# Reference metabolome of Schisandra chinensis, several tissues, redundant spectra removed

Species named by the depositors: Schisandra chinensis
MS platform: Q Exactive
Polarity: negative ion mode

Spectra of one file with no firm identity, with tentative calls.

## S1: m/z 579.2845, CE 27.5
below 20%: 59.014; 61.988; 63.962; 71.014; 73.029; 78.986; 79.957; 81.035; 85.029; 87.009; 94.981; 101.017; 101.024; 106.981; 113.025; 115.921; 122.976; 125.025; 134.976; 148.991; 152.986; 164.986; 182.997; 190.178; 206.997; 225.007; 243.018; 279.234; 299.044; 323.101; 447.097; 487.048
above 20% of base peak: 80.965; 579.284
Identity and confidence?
Likely the lipid SQMG 18:2 (C27H48O11S, [M-H]-). (p = 0.85).
Peak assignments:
71.014: C3H3O2-
78.986: CH3O2S-
80.965: HO3S-
85.029: C4H5O2-
87.009: C3H3O3-
94.981: CH3O3S-
101.024: C4H5O3-
106.981: C2H3O3S-
122.976: C2H3O4S-
125.025: C6H5O3-
134.976: C3H3O4S-
148.991: C4H5O4S-
152.986: C3H5O5S-
164.986: C4H5O5S-
182.997: C4H7O6S-
206.997: C6H7O6S-
225.007: C6H9O7S-
279.234: C18H31O2-
299.044: C9H15O9S-
579.284: C27H47O11S- precursor

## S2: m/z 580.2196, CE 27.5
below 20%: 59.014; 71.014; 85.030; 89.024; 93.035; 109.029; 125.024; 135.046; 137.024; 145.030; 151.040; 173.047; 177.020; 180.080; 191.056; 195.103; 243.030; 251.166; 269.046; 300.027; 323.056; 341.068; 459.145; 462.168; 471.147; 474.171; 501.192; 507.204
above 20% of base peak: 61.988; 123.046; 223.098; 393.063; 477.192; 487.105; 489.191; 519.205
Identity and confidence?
Ranked ion formulas (unconfirmed): C31H34NO10-, score 0.73. Assuming C31H34NO10-: fragments: 519.205 C30H31O8-, 507.204 C29H31O8-, 501.192 C30H29O7-, 477.192 C28H29O7-, 471.147 C28H23O7-, 459.145 C27H23O7-, 393.063 C21H13O8-, 341.068 C18H13O7-, 323.056 C18H11O6-, 269.046 C15H9O5-, 251.166 C15H23O3-, 243.030 C13H7O5-, 223.098 C12H15O4-, 195.103 C11H15O3-, 191.056 C7H11O6-, 177.020 C9H5O4-, 173.047 C7H9O5-, 151.040 C8H7O3-, 145.030 C9H5O2-, 137.024 C7H5O3-, 135.046 C8H7O2-, 125.024 C6H5O3-, 123.046 C7H7O2-, 109.029 C6H5O2-, 93.035 C6H5O-, 89.024 C3H5O3-, 85.030 C4H5O2-, 71.014 C3H3O2-, 59.014 C2H3O2-.

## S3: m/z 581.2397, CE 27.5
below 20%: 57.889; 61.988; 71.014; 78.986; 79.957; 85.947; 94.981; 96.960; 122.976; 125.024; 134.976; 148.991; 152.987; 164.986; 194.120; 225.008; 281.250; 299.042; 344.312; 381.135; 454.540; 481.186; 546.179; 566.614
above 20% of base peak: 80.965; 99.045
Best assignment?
Fragments with one fitting formula: 99.045 C5H7O2-.
